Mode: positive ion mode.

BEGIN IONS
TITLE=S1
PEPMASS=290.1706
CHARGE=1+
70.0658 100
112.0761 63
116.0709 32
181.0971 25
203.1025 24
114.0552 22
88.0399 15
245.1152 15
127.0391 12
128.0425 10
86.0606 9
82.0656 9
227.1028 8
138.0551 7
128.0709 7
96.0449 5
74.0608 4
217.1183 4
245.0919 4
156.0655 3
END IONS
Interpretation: Best ion formula, uncertain: C12H24N3O5+. Eluted at 6.1 min.
Annotated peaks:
  227.1028: C10H15N2O4+ (loss of C2H9NO)
  217.1183: C9H17N2O4+ (loss of C3H7NO)
  203.1025: C8H15N2O4+ (loss of C4H9NO)
  181.0971: C9H13N2O2+ (loss of C3H11NO3)
  138.0551: C7H8NO2+ (loss of C5H16N2O3)
  128.0709: C6H10NO2+ (loss of C6H14N2O3)
  127.0391: C6H7O3+ (loss of C6H17N3O2)
  116.0709: C5H10NO2+ (loss of C7H14N2O3)
  114.0552: C5H8NO2+ (loss of C7H16N2O3)
  112.0761: C6H10NO+ (loss of C6H14N2O4)
  96.0449: C5H6NO+ (loss of C7H18N2O4)
  88.0399: C3H6NO2+
  86.0606: C4H8NO+
  82.0656: C5H8N+
  74.0608: C3H8NO+
  70.0658: C4H8N+

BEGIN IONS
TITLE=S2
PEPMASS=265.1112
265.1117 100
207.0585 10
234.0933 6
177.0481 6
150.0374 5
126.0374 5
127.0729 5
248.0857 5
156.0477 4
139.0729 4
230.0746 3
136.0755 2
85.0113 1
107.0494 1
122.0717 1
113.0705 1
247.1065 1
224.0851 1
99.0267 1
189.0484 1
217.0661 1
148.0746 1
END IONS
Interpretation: Tentative formulas, best first: C12H17N4OS+ (score 0.79, explains 82%). The first would be C12H16N4OS as [M+H]+. If C12H17N4OS+: main product ions: 248.0857 C12H14N3OS+, 230.0746 C12H12N3S+, 224.0851 C10H14N3OS+, 207.0585 C10H11N2OS+, 189.0484 C10H9N2S+, 177.0481 C9H9N2S+, 156.0477 C7H10NOS+, 150.0374 C8H8NS+, 136.0755 C8H10NO+, 126.0374 C6H8NS+, 122.0717 C6H8N3+, 113.0705 C5H9N2O+, 107.0494 C7H7O+, 99.0267 C5H7S+, 85.0113 C4H5S+. Neutral losses: NH3 to 248.0857, H2O + NH3 to 230.0746. Eluted at 6.8 min.

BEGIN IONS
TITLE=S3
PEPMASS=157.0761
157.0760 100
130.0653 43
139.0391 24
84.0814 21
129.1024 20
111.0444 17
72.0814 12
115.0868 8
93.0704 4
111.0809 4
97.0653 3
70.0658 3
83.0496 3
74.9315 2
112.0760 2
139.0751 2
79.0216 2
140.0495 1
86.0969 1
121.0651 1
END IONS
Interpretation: C10H9N2+; most likely C10H8N2 as [M+H]+. No structure assigned. Eluted at 5.2 min.

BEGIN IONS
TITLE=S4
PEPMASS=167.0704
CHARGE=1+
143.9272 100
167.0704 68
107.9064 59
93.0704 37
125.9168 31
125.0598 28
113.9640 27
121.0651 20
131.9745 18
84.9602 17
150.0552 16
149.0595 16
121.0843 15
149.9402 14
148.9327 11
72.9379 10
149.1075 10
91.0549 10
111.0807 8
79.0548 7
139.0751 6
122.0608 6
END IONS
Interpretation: C9H11O3+; most likely C9H10O3 as [M+H]+. No structure assigned. Much of the strong signal is not assigned to this ion. Eluted at 5.8 min.

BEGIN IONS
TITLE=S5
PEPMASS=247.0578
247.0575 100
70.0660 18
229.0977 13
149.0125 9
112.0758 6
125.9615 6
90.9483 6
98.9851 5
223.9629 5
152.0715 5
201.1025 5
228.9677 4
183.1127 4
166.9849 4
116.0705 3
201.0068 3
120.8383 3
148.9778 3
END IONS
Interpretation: Fragments with one fitting formula: 116.0705 C5H10NO2+, 112.0758 C6H10NO+. Eluted at 6.8 min.

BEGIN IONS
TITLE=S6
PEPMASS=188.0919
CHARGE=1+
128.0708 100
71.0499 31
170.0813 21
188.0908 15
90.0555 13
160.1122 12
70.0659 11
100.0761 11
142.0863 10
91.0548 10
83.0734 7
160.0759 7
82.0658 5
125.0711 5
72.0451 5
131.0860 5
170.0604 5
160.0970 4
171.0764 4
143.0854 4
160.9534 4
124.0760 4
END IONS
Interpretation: C8H14NO4+; most likely C8H13NO4 as [M+H]+. No structure assigned. Eluted at 5.6 min.
Annotated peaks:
  188.0908: precursor
  170.0813: C8H12NO3+ (loss of H2O)
  160.0970: C7H14NO3+ (loss of CO)
  142.0863: C7H12NO2+ (loss of CH2O2)
  128.0708: C6H10NO2+ (loss of C2H4O2)
  100.0761: C5H10NO+ (loss of C3H4O3)
  91.0548: C7H7+ (loss of CH7NO4)
  90.0555: C3H8NO2+ (loss of C5H6O2)
  82.0658: C5H8N+ (loss of C3H6O4)
  72.0451: C3H6NO+ (loss of C5H8O3)
  71.0499: C4H7O+ (loss of C4H7NO3)
  70.0659: C4H8N+ (loss of C4H6O4)

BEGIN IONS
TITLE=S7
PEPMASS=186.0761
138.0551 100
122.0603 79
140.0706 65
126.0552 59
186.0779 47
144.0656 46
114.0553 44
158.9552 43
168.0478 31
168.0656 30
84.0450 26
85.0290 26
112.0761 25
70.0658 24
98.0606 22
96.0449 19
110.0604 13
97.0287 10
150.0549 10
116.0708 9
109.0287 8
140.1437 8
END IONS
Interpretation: Composition C8H12NO4+; not identified further. This scan alone may not settle the call. Eluted at 5.3 min.
Annotated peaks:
  186.0779: precursor
  168.0656: C8H10NO3+ (loss of H2O)
  150.0549: C8H8NO2+ (loss of 2 H2O)
  144.0656: C6H10NO3+ (loss of C2H2O)
  140.0706: C7H10NO2+ (loss of CH2O2)
  138.0551: C7H8NO2+ (loss of CH4O2)
  126.0552: C6H8NO2+ (loss of C2H4O2)
  122.0603: C7H8NO+ (loss of CH2O2 + H2O)
  116.0708: C5H10NO2+ (loss of C3H2O2)
  114.0553: C5H8NO2+ (loss of C3H4O2)
  112.0761: C6H10NO+ (loss of C2H2O3)
  110.0604: C6H8NO+ (loss of C2H4O3)
  109.0287: C6H5O2+ (loss of C2H7NO2)
  98.0606: C5H8NO+ (loss of C3H4O3)
  97.0287: C5H5O2+ (loss of C3H7NO2)
  96.0449: C5H6NO+ (loss of C3H6O3)
  85.0290: C4H5O2+ (loss of C4H7NO2)
  84.0450: C4H6NO+ (loss of C4H6O3)
  70.0658: C4H8N+ (loss of C4H4O4)

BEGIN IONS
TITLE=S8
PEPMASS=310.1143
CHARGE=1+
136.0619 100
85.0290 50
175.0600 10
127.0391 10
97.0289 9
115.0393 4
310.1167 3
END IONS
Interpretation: Tentatively CC(=O)OC1C(CO)OC(n2cnc3c(N)ncnc32)C1O or a related isomer (C12H15N5O5, [M+H]+). Class: Purine nucleosides. Eluted at 6.5 min.
Annotated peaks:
  310.1167: precursor
  175.0600: C7H11O5+ (loss of C5H5N5)
  136.0619: C5H6N5+ (loss of C7H10O5)
  127.0391: C6H7O3+ (loss of C6H9N5O2)
  115.0393: C5H7O3+ (loss of C7H9N5O2)
  97.0289: C5H5O2+
  85.0290: C4H5O2+
Possible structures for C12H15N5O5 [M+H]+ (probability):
  0.24 CC(=O)OC1C(O)C(CO)OC1n1cnc2c(N)ncnc21
  0.16 CC(=O)OC1C(CO)OC(n2cnc3c(N)ncnc32)C1O
  0.60 something else

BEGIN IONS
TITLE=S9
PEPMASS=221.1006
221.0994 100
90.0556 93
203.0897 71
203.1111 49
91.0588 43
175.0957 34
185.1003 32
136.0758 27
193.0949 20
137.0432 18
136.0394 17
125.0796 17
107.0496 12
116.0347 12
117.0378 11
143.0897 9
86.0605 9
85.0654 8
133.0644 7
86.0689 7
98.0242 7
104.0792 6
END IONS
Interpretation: Composition C12H14NO3+; not identified further. What was isolated is the M+1 isotope of that ion. Eluted at 6.6 min.

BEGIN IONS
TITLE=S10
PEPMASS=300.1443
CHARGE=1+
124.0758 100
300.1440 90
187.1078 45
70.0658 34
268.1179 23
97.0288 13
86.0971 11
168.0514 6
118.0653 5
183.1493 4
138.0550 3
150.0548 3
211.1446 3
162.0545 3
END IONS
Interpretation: Best ion formula, uncertain: C14H22NO6+. Eluted at 4.6 min.
Annotated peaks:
  300.1440: precursor
  268.1179: C13H18NO5+ (loss of CH4O)
  168.0514: C4H10NO6+ (loss of C10H12)
  124.0758: C7H10NO+ (loss of C7H12O5)
  118.0653: C8H8N+ (loss of C6H14O6)
  97.0288: C5H5O2+
  86.0971: C5H12N+
  70.0658: C4H8N+

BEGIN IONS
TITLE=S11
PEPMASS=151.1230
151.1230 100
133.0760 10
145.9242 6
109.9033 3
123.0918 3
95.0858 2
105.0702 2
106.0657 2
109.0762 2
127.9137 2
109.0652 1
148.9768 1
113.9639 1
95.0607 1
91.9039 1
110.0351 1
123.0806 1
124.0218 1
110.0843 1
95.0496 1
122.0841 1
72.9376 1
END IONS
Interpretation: Best ion formula, uncertain: C9H15N2+. The call may need more than this one scan. Eluted at 5.9 min.

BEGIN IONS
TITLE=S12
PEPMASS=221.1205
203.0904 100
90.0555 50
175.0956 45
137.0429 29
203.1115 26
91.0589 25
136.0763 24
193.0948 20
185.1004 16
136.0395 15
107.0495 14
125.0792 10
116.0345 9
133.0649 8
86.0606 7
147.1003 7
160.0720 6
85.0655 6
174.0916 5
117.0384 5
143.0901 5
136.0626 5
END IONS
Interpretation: Best ion formula, uncertain: C9H18NO5+. What was isolated is the M+1 isotope of that ion. Eluted at 6.8 min.

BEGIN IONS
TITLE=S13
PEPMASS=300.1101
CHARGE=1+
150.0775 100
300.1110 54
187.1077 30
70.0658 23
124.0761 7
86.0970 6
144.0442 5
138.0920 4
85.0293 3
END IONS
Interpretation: Fragments with one fitting formula: 150.0775 C6H8N5+, 124.0761 C7H10NO+, 86.0970 C5H12N+, 70.0658 C4H8N+. Eluted at 5.2 min.

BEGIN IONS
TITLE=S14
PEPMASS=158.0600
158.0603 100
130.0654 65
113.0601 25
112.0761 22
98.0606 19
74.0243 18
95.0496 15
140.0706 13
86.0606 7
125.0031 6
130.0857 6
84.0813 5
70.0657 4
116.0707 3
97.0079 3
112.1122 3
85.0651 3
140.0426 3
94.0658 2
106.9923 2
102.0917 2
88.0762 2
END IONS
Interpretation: Best ion formula, uncertain: C10H8NO+. Eluted at 5.6 min.

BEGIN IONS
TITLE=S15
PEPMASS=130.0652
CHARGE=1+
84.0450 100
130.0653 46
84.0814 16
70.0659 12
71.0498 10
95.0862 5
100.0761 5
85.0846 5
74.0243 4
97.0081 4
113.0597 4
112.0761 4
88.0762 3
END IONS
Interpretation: Best ion formula, uncertain: C9H8N+. The call may need more than this one scan. Much of the strong signal is not assigned to this ion. Eluted at 5.2 min.

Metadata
MS platform: Q Exactive
Medium: MYM
Extract: methanol
Run type: medium control
Data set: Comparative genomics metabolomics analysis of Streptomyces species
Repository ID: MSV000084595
